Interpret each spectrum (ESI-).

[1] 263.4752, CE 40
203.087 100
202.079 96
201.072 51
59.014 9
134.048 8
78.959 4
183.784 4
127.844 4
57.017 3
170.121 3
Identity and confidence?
Reads as multiply charged ion. Another ion of the same compound would help confirm this. The spectrum may be mixed. RT 6.3 min.

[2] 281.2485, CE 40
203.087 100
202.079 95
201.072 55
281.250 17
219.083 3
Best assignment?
Composition C18H33O2-; not identified further. Some main peaks are unassigned, so the spectrum may be mixed. RT 6.4 min.

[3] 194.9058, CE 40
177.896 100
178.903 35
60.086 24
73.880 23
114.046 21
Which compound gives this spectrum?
Reads as inorganic or metal-containing ion. RT 6.4 min.

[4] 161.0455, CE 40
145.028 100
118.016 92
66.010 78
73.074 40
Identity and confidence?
Composition C6H9O5-; not identified further. Another ion of the same compound would help confirm this. The spectrum may be mixed. RT 6.4 min.

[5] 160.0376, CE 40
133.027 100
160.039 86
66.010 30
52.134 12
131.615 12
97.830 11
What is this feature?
Ion C5H2N7-, likely [M-H]- of C5H3N7; structure open. The spectrum may be mixed. RT 6.5 min.
Possible structures for C5H3N7 [M-H]- (probability): N#CNc1nc(N)nc(C#N)n1 (in silico), p=13%; [4-(cyanoamino)-1,3,5-triazin-2-yl]cyanamide, N#CNc1ncnc(NC#N)n1, p=6%; N#Cc1nnc2ncnn2c1N, p=4%; N#Cc1nc(-n2cnnc2)n[nH]1 (in silico), p=3%; other, p=74%

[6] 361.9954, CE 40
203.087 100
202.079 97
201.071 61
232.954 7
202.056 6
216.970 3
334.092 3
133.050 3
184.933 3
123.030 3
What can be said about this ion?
Reads as inorganic or metal-containing ion. RT 6.6 min.

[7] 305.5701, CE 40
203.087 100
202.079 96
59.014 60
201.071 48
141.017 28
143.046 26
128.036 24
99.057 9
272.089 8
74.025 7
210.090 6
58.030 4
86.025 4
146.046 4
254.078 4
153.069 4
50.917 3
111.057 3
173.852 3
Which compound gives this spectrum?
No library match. No confident formula. The spectrum may be mixed. RT 6.6 min.

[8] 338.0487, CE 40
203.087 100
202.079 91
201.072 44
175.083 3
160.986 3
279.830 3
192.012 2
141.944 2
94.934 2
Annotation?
Likely copper adduct ion: CuC12H21NO4S-. RT 6.6 min.

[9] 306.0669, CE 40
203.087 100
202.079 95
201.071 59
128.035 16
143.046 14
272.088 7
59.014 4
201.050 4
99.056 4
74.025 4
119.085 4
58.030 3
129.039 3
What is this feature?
Reads as multiply charged ion. Another ion of the same compound would help confirm this. The spectrum may be mixed. RT 6.6 min.

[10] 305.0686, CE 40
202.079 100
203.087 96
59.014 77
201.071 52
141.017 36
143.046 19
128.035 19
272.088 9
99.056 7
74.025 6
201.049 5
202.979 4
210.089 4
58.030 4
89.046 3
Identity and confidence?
Reads as multiply charged ion. Another ion of the same compound would help confirm this. The spectrum may be mixed. RT 6.6 min.

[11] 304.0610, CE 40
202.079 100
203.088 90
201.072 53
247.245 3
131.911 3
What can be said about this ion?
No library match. Formula candidates: C16H12F2NOS- 0.34. RT 6.6 min.

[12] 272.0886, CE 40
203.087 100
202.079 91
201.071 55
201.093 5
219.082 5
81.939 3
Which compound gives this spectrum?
Ion formula probably C10H14N3O6-. This spectrum alone may not be enough to confirm it. Some main peaks are unassigned, so the spectrum may be mixed. RT 6.6 min.

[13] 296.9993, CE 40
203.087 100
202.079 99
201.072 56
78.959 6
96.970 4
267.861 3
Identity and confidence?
Composition C6H11NaO10P-; not identified further. Another ion of the same compound would help confirm this. Some main peaks are unassigned, so the spectrum may be mixed. RT 6.7 min.

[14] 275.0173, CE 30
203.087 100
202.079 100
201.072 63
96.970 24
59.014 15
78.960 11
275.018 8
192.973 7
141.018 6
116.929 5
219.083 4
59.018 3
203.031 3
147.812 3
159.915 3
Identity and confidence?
Composition C6H12O10P-; not identified further. Some main peaks are unassigned, so the spectrum may be mixed. RT 6.7 min.

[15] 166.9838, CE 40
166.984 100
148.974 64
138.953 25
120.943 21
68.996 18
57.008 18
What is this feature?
Reads as inorganic or metal-containing ion. RT 6.7 min.

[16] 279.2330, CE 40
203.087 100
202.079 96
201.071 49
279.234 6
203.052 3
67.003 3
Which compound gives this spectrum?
Ion formula probably C18H31O2-. Some main peaks are unassigned, so the spectrum may be mixed. RT 6.7 min.

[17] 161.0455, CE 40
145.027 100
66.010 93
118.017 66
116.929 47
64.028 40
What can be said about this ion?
Composition C6H9O5-; not identified further. Another ion of the same compound would help confirm this. The spectrum may be mixed. RT 6.8 min.

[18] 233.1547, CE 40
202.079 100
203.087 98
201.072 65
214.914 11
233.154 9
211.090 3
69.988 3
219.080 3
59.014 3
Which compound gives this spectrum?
Ion formula probably C15H21O2-. Some main peaks are unassigned, so the spectrum may be mixed. The spectrum may be mixed. RT 6.8 min.

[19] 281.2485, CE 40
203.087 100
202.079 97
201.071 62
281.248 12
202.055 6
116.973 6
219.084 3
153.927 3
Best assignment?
Composition C18H33O2-; not identified further. Some main peaks are unassigned, so the spectrum may be mixed. RT 6.8 min.

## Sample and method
Acquired on: Thermo Orbitrap Exploris 120
Run type: pooled QC
Method: QC scan range m/z 150-400
Run details: material: Colon; chromatography: HILIC; Atlantis Premier BEH Z-HILIC Column (2.1 × 100 mm, 1.7 μm)
Project: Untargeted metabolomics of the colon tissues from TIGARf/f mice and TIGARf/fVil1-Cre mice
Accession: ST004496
